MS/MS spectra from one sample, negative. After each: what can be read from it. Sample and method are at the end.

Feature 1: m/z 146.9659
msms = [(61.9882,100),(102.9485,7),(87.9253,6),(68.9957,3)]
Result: Likely inorganic or metal-containing ion. A better scan would help confirm this. Retention time: 2.4 min. Collision energy 57.

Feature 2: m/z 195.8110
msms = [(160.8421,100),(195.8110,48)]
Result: Likely inorganic or metal-containing ion. Retention time: 2.4 min. Collision energy 57.

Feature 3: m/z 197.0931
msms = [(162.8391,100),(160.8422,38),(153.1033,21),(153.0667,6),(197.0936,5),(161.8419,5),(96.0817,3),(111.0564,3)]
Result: Precursor loses CO2 to 153.1033. Formula: undetermined. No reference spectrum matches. Retention time: 2.4 min. Collision energy 57.

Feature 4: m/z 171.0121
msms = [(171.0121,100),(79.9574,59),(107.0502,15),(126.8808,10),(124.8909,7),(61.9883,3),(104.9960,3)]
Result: Likely p-Toluenesulfonic acid, Cc1ccc(S(=O)(=O)O)cc1 (C7H8O3S, [M-H]-). Class: Benzene and substituted derivatives. Retention time: 2.4 min. Collision energy 57.
Fragment ions: 107.0502 C7H7O-; 171.0121 C7H7O3S- precursor
Candidates for C7H8O3S [M-H]-, with the chance of each: p-Toluenesulfonic acid, Cc1ccc(S(=O)(=O)O)cc1 (0.72); 2-Methylbenzenesulfonic acid, Cc1ccccc1S(=O)(=O)O (0.17); 3-methylbenzenesulfonic acid, Cc1cccc(S(=O)(=O)O)c1 (0.04); none of these (0.07)

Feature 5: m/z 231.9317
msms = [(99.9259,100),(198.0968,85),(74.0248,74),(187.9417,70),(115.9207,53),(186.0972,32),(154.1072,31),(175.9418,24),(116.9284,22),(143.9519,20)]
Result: Likely inorganic or metal-containing ion. Retention time: 2.4 min. Collision energy 57.

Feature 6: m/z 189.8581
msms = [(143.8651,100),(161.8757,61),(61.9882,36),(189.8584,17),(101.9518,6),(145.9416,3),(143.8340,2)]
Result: Likely inorganic or metal-containing ion. A better scan would help confirm this. Retention time: 2.4 min. Collision energy 57.

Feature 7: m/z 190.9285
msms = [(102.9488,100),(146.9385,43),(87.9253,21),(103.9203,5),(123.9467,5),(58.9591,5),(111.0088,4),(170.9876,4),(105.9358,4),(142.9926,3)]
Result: Likely inorganic or metal-containing ion. Retention time: 2.4 min. Collision energy 57.

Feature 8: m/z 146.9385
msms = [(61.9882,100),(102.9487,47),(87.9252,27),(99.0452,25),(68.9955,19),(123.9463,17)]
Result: Likely inorganic or metal-containing ion. The spectrum may be mixed. Retention time: 2.4 min. Collision energy 57.

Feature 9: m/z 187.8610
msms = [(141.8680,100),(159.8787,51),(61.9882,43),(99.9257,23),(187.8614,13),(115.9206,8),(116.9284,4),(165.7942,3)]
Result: Likely inorganic or metal-containing ion. Retention time: 2.4 min. Collision energy 57.

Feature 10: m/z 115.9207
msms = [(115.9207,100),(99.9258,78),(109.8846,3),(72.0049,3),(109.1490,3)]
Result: Likely inorganic or metal-containing ion. Retention time: 2.4 min. Collision energy 57.

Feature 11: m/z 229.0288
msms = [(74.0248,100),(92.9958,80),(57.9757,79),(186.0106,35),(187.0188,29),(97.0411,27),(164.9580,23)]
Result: Likely formula C8H10N2O4S ([M-H]-, ion C8H9N2O4S-). Class: Carboxylic acids and derivatives. A better scan would help confirm this. Retention time: 2.4 min. Collision energy 57.
Fragment ions: 57.9757 CNS-; 74.0248 C2H4NO2-; 97.0411 C4H5N2O-; 186.0106 C6H6N2O3S-•; 187.0188 C6H7N2O3S-

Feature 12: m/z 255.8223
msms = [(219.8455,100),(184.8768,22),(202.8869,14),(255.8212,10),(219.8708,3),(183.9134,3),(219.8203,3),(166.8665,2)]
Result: Likely inorganic or metal-containing ion. Retention time: 2.5 min. Collision energy 57.

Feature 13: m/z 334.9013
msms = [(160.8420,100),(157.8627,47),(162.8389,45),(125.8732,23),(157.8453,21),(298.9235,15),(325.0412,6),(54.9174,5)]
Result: Likely inorganic or metal-containing ion. Retention time: 2.5 min. Collision energy 57.

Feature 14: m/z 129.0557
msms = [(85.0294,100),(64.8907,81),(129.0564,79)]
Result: Composition C6H9O3-; not identified further. A better scan would help confirm this. Retention time: 2.5 min. Collision energy 57.
Fragment ions: 85.0294 C4H5O2-; 129.0564 C6H9O3- precursor

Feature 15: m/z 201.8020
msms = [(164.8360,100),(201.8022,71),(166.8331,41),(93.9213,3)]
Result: Likely inorganic or metal-containing ion. A better scan would help confirm this. Retention time: 2.5 min. Collision energy 57.

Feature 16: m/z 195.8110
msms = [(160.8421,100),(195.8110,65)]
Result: Likely inorganic or metal-containing ion. A better scan would help confirm this. Retention time: 2.5 min. Collision energy 57.

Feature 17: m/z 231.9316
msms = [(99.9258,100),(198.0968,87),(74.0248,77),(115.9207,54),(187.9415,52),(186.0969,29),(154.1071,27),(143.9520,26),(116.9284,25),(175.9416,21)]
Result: Likely inorganic or metal-containing ion. Retention time: 2.5 min. Collision energy 57.

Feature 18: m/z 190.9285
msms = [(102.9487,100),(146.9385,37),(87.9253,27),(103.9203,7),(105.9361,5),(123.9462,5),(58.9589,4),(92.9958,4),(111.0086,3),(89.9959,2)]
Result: Likely inorganic or metal-containing ion. Retention time: 2.5 min. Collision energy 57.

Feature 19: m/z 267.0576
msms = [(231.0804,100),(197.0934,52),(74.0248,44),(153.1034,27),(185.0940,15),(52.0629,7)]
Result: Best ion formula, uncertain: C9H16ClN2O3S-. Class: Carboxylic acids and derivatives. Retention time: 2.5 min. Collision energy 57.
Fragment ions: 74.0248 C2H4NO2-; 153.1034 C8H13N2O-; 185.0940 C8H13N2O3-; 197.0934 C9H13N2O3-; 231.0804 C9H15N2O3S-

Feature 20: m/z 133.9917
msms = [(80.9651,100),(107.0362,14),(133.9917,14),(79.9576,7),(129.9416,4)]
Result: Likely 2-cyanoethanesulfonic acid, N#CCCS(=O)(=O)O (C3H5NO3S, [M-H]-). Class: Organic sulfonic acids and derivatives. Retention time: 2.5 min. Collision energy 57.
Fragment ions: 80.9651 HO3S-; 133.9917 C3H4NO3S- precursor
Candidates for C3H5NO3S [M-H]-, with the chance of each: 2-cyanoethanesulfonic acid, N#CCCS(=O)(=O)O (0.78); none of these (0.22)

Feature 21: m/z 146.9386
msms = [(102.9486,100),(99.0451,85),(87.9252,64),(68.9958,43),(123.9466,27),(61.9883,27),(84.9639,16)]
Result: Likely inorganic or metal-containing ion. The spectrum may be mixed. Retention time: 2.5 min. Collision energy 57.

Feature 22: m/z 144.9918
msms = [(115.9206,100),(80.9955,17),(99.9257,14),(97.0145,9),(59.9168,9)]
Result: Best ion formula, uncertain: C3HF4O2-. A better scan would help confirm this. Much of the strong signal is not assigned to this ion. The spectrum may be mixed. Retention time: 2.5 min. Collision energy 57.

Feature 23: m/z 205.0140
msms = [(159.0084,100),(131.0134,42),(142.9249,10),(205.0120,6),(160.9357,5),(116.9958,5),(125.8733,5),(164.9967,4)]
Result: Precursor loses CH2O2 to 159.0084, C2H2O3 to 131.0134. Formula: undetermined. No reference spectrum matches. Retention time: 2.5 min. Collision energy 57.

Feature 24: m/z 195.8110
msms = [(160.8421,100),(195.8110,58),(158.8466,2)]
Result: Likely inorganic or metal-containing ion. Retention time: 2.5 min. Collision energy 57.

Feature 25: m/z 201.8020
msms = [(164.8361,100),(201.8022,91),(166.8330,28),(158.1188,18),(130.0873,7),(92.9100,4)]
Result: Likely inorganic or metal-containing ion. A better scan would help confirm this. The spectrum may be mixed. Retention time: 2.5 min. Collision energy 57.

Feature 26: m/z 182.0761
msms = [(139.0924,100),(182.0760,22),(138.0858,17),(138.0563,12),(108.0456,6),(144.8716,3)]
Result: Precursor loses CO2 to 138.0858. Formula: undetermined. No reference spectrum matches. Retention time: 2.5 min. Collision energy 57.

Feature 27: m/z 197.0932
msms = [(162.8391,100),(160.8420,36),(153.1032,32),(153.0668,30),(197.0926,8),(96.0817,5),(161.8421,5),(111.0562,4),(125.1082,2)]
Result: Precursor loses CO2 to 153.1032. Formula: undetermined. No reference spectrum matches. Retention time: 2.5 min. Collision energy 57.

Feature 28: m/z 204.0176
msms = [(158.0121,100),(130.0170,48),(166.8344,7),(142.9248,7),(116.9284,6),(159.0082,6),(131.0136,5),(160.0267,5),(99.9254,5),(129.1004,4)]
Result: Likely metal adduct ion. Retention time: 2.6 min. Collision energy 57.

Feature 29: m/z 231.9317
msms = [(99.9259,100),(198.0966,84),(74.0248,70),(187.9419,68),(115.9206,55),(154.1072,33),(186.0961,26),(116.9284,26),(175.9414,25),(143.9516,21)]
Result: Likely inorganic or metal-containing ion. Retention time: 2.6 min. Collision energy 57.

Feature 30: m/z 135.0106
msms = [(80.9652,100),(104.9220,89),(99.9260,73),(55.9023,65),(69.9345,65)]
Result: Likely inorganic or metal-containing ion. Retention time: 2.6 min. Collision energy 57.

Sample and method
Source: Homo sapiens
Mass spectrometer: Thermo Q Exactive HF hybrid Orbitrap
Time: 4 days
Strain: A549
Material: A549 cells
Treatment: mock infection (DMEM only)
This injection: genotype: Human
Project: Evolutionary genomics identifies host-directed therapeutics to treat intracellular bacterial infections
